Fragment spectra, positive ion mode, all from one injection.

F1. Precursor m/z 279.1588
132.120 | 21; 149.023 | 1000 [C8H5O3+ loss of C8H18O]; 163.983 | 16; 166.131 | 18; 194.117 | 18; 220.969 | 33; 245.116 | 17; 262.182 | 28; 267.002 | 23
Result: Likely formula C16H22O4 ([M+H]+, ion C16H23O4+). (p = 0.97). Eluted at 796 s.
Ranked candidates for C16H22O4 [M+H]+: Dibutyl phthalate, CCCCOC(=O)c1ccccc1C(=O)OCCCC: 30%; Diisobutyl phthalate, CC(C)COC(=O)c1ccccc1C(=O)OCC(C)C: 11%; MEHP, CCCCC(CC)COC(=O)c1ccccc1C(=O)O: 7%; Octyl hydrogen phthalate, CCCCCCCCOC(=O)c1ccccc1C(=O)O: 5%; not listed: 47%

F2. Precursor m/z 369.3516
109.101 | 57 [C8H13+]; 128.954 | 125; 135.117 | 106 [C10H15+]; 147.117 | 126 [C11H15+]; 149.133 | 63 [C11H17+]; 161.133 | 140 [C12H17+]; 175.148 | 67 [C13H19+ loss of C14H26]; 243.211 | 57 [C18H27+ loss of C9H18]; 259.242 | 60 [C19H31+ loss of C8H14]; 369.352 | 1000 [precursor]
Result: [M+H-H2O]+ of C27H46O; best candidate, uncertain: Cholesterol, CC(C)CCCC(C)C1CCC2C3CC=C4CC(O)CCC4(C)C3CCC12C. Likely class: Steroids and steroid derivatives. (p = 0.61). Eluted at 803 s.
Ranked candidates for C27H46O [M+H-H2O]+: Cholesterol, CC(C)CCCC(C)C1CCC2C3CC=C4CC(O)CCC4(C)C3CCC12C: 61%; not listed: 39%

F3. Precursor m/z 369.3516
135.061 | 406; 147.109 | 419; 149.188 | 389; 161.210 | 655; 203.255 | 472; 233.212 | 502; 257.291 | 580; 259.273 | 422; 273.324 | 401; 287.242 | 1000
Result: Ion formula C27H45+; adduct and structure open. This scan alone may not settle the call. Some main peaks are unassigned, so the spectrum may be mixed. Eluted at 804 s.

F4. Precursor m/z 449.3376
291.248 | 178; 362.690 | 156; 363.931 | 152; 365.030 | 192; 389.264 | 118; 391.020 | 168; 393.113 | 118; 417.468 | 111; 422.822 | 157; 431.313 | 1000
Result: Best ion formula, uncertain: C26H45N2O4+. This scan alone may not settle the call. Some main peaks are unassigned, so the spectrum may be mixed. Eluted at 806 s.

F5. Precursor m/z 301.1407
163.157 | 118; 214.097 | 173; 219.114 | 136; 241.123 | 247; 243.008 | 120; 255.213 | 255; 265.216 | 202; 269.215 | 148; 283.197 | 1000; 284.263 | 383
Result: Best ion formula, uncertain: C16H22NaO4+. This scan alone may not settle the call. Some main peaks are unassigned, so the spectrum may be mixed. Eluted at 815 s.

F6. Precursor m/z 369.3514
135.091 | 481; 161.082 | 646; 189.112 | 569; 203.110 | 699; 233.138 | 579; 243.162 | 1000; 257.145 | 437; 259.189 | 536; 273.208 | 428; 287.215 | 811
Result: Ion formula C27H45+; adduct and structure open. This scan alone may not settle the call. Some main peaks are unassigned, so the spectrum may be mixed. Eluted at 819 s.

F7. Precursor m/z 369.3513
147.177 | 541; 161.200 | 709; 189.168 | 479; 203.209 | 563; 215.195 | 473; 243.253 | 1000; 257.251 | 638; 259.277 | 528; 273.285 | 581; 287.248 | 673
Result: Ion formula C27H45+; adduct and structure open. This scan alone may not settle the call. Some main peaks are unassigned, so the spectrum may be mixed. Eluted at 830 s.

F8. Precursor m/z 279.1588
92.118 | 22; 95.085 | 22; 138.127 | 17; 149.023 | 1000 [C8H5O3+ loss of C8H18O]; 220.974 | 27; 262.181 | 39; 276.873 | 19
Result: Likely formula C16H22O4 ([M+H]+, ion C16H23O4+). (p = 0.98). Eluted at 832 s.
Ranked candidates for C16H22O4 [M+H]+: Dibutyl phthalate, CCCCOC(=O)c1ccccc1C(=O)OCCCC: 30%; Diisobutyl phthalate, CC(C)COC(=O)c1ccccc1C(=O)OCC(C)C: 11%; MEHP, CCCCC(CC)COC(=O)c1ccccc1C(=O)O: 7%; Octyl hydrogen phthalate, CCCCCCCCOC(=O)c1ccccc1C(=O)O: 5%; not listed: 47%

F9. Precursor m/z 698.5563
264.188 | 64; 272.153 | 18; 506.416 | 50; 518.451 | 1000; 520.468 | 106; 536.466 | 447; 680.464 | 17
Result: Ion formula C40H76NO8+; adduct and structure open. This scan alone may not settle the call. Eluted at 834 s.

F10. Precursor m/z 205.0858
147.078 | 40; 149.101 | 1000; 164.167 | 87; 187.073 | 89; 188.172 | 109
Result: Best ion formula, uncertain: C12H13O3+. This scan alone may not settle the call. Some main peaks are unassigned, so the spectrum may be mixed. Eluted at 836 s.

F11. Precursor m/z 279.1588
149.023 | 1000 [C8H5O3+ loss of C8H18O]; 184.879 | 19; 220.971 | 30; 267.317 | 19
Result: Likely formula C16H22O4 ([M+H]+, ion C16H23O4+). (p = 0.77). Eluted at 840 s.
Ranked candidates for C16H22O4 [M+H]+: Dibutyl phthalate, CCCCOC(=O)c1ccccc1C(=O)OCCCC: 27%; Diisobutyl phthalate, CC(C)COC(=O)c1ccccc1C(=O)OCC(C)C: 7%; Octyl hydrogen phthalate, CCCCCCCCOC(=O)c1ccccc1C(=O)O: 5%; not listed: 61%

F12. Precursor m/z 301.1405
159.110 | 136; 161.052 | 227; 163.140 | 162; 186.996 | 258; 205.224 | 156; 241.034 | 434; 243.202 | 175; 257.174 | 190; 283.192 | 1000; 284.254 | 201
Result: Ion formula C16H22NaO4+; adduct and structure open. This ion alone may not settle the call. Some main peaks are unassigned, so the spectrum may be mixed. Eluted at 847 s.

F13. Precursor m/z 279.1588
91.975 | 17; 149.023 | 1000 [C8H5O3+ loss of C8H18O]; 162.824 | 17; 220.971 | 38; 262.179 | 29
Result: Likely formula C16H22O4 ([M+H]+, ion C16H23O4+). (p = 0.77). Eluted at 858 s.
Ranked candidates for C16H22O4 [M+H]+: Diisobutyl phthalate, CC(C)COC(=O)c1ccccc1C(=O)OCC(C)C: 28%; Dibutyl phthalate, CCCCOC(=O)c1ccccc1C(=O)OCCCC: 10%; Octyl hydrogen phthalate, CCCCCCCCOC(=O)c1ccccc1C(=O)O: 7%; not listed: 55%

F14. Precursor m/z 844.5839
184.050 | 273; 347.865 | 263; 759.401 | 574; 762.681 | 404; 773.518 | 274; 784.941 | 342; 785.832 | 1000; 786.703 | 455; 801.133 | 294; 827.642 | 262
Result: Best ion formula, uncertain: C49H83NO8P+. Some main peaks are unassigned, so the spectrum may be mixed. Eluted at 864 s.

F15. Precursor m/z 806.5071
152.007 | 54 [C3H3N3NaO3+]; 219.174 | 42 [C15H23O+]; 241.156 | 40 [C15H22NaO+]; 370.174 | 213 [C18H25N3NaO4+]; 588.341 | 158; 806.508 | 1000 [precursor]
Result: Tentatively CC(C)Cc1cc(Cn2c(=O)n(Cc3cc(CC(C)C)c(O)c(C(C)(C)C)c3)c(=O)n(Cc3cc(CC(C)C)c(O)c(C(C)(C)C)c3)c2=O)cc(C(C)(C)C)c1O or a related isomer (C48H69N3O6, [M+Na]+). (p = 0.51). Eluted at 865 s.
Ranked candidates for C48H69N3O6 [M+Na]+: Irganox 3114, CC(C)(C)c1cc(Cn2c(=O)n(Cc3cc(C(C)(C)C)c(O)c(C(C)(C)C)c3)c(=O)n(Cc3cc(C(C)(C)C)c(O)c(C(C)(C)C)c3)c2=O)cc(C(C)(C)C)c1O: 30%; CC(C)Cc1cc(Cn2c(=O)n(Cc3cc(CC(C)C)c(O)c(C(C)(C)C)c3)c(=O)n(Cc3cc(CC(C)C)c(O)c(C(C)(C)C)c3)c2=O)cc(C(C)(C)C)c1O: 3%; not listed: 67%

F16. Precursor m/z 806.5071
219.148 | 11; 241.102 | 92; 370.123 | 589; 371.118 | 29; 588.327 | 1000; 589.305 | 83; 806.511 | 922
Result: Best ion formula, uncertain: C48H69N3NaO6+. This scan alone may not settle the call. Eluted at 865 s.

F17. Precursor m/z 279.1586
110.870 | 18; 135.117 | 30; 145.184 | 16; 149.023 | 1000 [C8H5O3+ loss of C8H18O]; 156.199 | 17; 182.832 | 15; 198.834 | 18; 220.971 | 21; 261.962 | 18; 262.182 | 48
Result: Likely formula C16H22O4 ([M+H]+, ion C16H23O4+). (p = 0.97). Eluted at 870 s.
Ranked candidates for C16H22O4 [M+H]+: Dibutyl phthalate, CCCCOC(=O)c1ccccc1C(=O)OCCCC: 30%; Diisobutyl phthalate, CC(C)COC(=O)c1ccccc1C(=O)OCC(C)C: 11%; MEHP, CCCCC(CC)COC(=O)c1ccccc1C(=O)O: 7%; Octyl hydrogen phthalate, CCCCCCCCOC(=O)c1ccccc1C(=O)O: 5%; not listed: 47%

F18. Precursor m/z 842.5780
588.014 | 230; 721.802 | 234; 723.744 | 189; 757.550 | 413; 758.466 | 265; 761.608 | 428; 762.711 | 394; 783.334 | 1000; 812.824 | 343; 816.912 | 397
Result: Best ion formula, uncertain: C50H76N5O6+. This ion alone may not settle the call. Eluted at 872 s.

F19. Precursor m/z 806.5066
152.007 | 53 [C3H3N3NaO3+]; 184.073 | 11 [C10H11NNaO+]; 219.174 | 38 [C15H23O+]; 241.156 | 42 [C15H22NaO+]; 370.174 | 204 [C18H25N3NaO4+]; 588.340 | 152 [C33H47N3NaO5+]; 806.507 | 1000 [precursor]
Result: Tentatively CC(C)Cc1cc(Cn2c(=O)n(Cc3cc(CC(C)C)c(O)c(C(C)(C)C)c3)c(=O)n(Cc3cc(CC(C)C)c(O)c(C(C)(C)C)c3)c2=O)cc(C(C)(C)C)c1O or a related isomer (C48H69N3O6, [M+Na]+). Likely class: Benzene and substituted derivatives. (p = 0.51). Eluted at 873 s.
Ranked candidates for C48H69N3O6 [M+Na]+: Irganox 3114, CC(C)(C)c1cc(Cn2c(=O)n(Cc3cc(C(C)(C)C)c(O)c(C(C)(C)C)c3)c(=O)n(Cc3cc(C(C)(C)C)c(O)c(C(C)(C)C)c3)c2=O)cc(C(C)(C)C)c1O: 30%; CC(C)Cc1cc(Cn2c(=O)n(Cc3cc(CC(C)C)c(O)c(C(C)(C)C)c3)c(=O)n(Cc3cc(CC(C)C)c(O)c(C(C)(C)C)c3)c2=O)cc(C(C)(C)C)c1O: 3%; not listed: 67%

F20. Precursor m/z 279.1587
92.074 | 17; 114.956 | 15; 141.183 | 14; 149.023 | 1000 [C8H5O3+ loss of C8H18O]; 156.912 | 16; 157.149 | 14; 189.803 | 16; 208.944 | 13; 220.971 | 43; 262.180 | 38
Result: Likely formula C16H22O4 ([M+H]+, ion C16H23O4+). This scan alone may not settle the call. (p = 0.80). Eluted at 878 s.
Ranked candidates for C16H22O4 [M+H]+: Dibutyl phthalate, CCCCOC(=O)c1ccccc1C(=O)OCCCC: 29%; Diisobutyl phthalate, CC(C)COC(=O)c1ccccc1C(=O)OCC(C)C: 8%; Octyl hydrogen phthalate, CCCCCCCCOC(=O)c1ccccc1C(=O)O: 6%; not listed: 57%

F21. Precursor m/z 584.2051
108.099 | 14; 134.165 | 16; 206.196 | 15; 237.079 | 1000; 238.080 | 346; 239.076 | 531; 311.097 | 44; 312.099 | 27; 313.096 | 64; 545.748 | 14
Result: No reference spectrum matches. Tentative formulas, best first: C29H34N3O8S+, score 0.15. Eluted at 879 s.

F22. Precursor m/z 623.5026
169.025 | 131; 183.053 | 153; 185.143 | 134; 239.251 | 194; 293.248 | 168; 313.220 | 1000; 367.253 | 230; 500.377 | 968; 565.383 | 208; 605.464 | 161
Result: Ion formula C41H67O4+; adduct and structure open. This scan alone may not settle the call. Some main peaks are unassigned, so the spectrum may be mixed. Eluted at 885 s.

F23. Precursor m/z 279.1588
131.031 | 14; 149.023 | 1000 [C8H5O3+ loss of C8H18O]; 181.216 | 18; 201.216 | 19; 220.971 | 32; 237.868 | 17; 262.180 | 31
Result: Likely formula C16H22O4 ([M+H]+, ion C16H23O4+). Likely class: Benzene and substituted derivatives. (p = 0.98). Eluted at 899 s.
Ranked candidates for C16H22O4 [M+H]+: Dibutyl phthalate, CCCCOC(=O)c1ccccc1C(=O)OCCCC: 30%; Diisobutyl phthalate, CC(C)COC(=O)c1ccccc1C(=O)OCC(C)C: 11%; MEHP, CCCCC(CC)COC(=O)c1ccccc1C(=O)O: 7%; Octyl hydrogen phthalate, CCCCCCCCOC(=O)c1ccccc1C(=O)O: 5%; not listed: 47%

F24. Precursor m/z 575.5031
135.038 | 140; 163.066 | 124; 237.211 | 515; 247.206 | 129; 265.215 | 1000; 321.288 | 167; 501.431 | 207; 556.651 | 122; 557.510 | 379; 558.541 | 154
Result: Best ion formula, uncertain: C37H67O4+. Eluted at 903 s.

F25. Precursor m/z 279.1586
100.038 | 16; 126.994 | 18; 149.023 | 1000 [C8H5O3+ loss of C8H18O]; 206.014 | 15; 233.019 | 16; 236.238 | 22; 262.180 | 27
Result: Likely formula C16H22O4 ([M+H]+, ion C16H23O4+). (p = 0.89). Eluted at 918 s.
Ranked candidates for C16H22O4 [M+H]+: Dibutyl phthalate, CCCCOC(=O)c1ccccc1C(=O)OCCCC: 29%; Diisobutyl phthalate, CC(C)COC(=O)c1ccccc1C(=O)OCC(C)C: 9%; Octyl hydrogen phthalate, CCCCCCCCOC(=O)c1ccccc1C(=O)O: 6%; not listed: 56%

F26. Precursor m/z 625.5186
91.054 | 248 [C7H7+]; 95.085 | 352 [C7H11+]; 109.101 | 250 [C8H13+]; 119.086 | 265 [C9H11+]; 121.101 | 236 [C9H13+]; 133.101 | 193 [C10H13+]; 135.117 | 230 [C10H15+]; 203.179 | 221 [C15H23+]; 339.289 | 1000 [C21H39O3+]; 625.520 | 503 [precursor]
Result: Best ion formula, uncertain: C41H69O4+. Eluted at 925 s.

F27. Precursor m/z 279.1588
149.023 | 1000 [C8H5O3+ loss of C8H18O]; 196.856 | 18; 213.236 | 20; 233.111 | 17; 262.179 | 33
Result: Likely formula C16H22O4 ([M+H]+, ion C16H23O4+). (p = 0.77). Eluted at 931 s.
Ranked candidates for C16H22O4 [M+H]+: Dibutyl phthalate, CCCCOC(=O)c1ccccc1C(=O)OCCCC: 27%; Diisobutyl phthalate, CC(C)COC(=O)c1ccccc1C(=O)OCC(C)C: 6%; Octyl hydrogen phthalate, CCCCCCCCOC(=O)c1ccccc1C(=O)O: 6%; not listed: 61%

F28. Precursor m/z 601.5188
95.085 | 486 [C7H11+]; 97.101 | 145 [C7H13+]; 109.101 | 300 [C8H13+]; 121.101 | 250 [C9H13+]; 123.117 | 179 [C9H15+]; 135.117 | 250 [C10H15+]; 149.133 | 135 [C11H17+]; 263.237 | 178 [C18H31O+]; 265.253 | 203 [C18H33O+]; 601.519 | 1000 [precursor]
Result: Likely formula C39H70O5 ([M+H-H2O]+, ion C39H69O4+). (p = 0.84). Eluted at 932 s.

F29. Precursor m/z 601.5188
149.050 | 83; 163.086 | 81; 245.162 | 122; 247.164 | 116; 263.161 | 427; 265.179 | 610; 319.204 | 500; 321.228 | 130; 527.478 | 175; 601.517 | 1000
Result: Best ion formula, uncertain: C39H69O4+. This scan alone may not settle the call. Eluted at 932 s.

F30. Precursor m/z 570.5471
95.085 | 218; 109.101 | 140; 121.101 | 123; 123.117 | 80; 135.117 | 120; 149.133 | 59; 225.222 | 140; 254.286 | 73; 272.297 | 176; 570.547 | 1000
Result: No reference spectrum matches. No confident formula. By mass alone: 149.133 C11H17+, 135.117 C10H15+, 123.117 C9H15+, 121.101 C9H13+, 109.101 C8H13+, 95.085 C7H11+. Eluted at 941 s.

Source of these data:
Instrument: LTQ Velos ETD
Sample: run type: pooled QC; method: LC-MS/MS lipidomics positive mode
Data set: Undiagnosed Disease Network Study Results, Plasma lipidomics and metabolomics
